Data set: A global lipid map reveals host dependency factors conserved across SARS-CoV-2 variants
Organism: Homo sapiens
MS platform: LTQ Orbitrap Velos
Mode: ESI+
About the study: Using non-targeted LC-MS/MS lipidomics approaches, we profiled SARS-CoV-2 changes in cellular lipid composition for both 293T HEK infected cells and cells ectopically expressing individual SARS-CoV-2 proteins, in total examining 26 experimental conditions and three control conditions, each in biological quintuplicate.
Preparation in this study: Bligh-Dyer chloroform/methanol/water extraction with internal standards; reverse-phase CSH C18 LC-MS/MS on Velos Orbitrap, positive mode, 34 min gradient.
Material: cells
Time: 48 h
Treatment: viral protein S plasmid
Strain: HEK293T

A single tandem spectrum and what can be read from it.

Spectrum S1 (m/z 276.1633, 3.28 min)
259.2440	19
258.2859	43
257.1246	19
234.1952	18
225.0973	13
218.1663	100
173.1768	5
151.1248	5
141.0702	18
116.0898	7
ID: Not annotated.
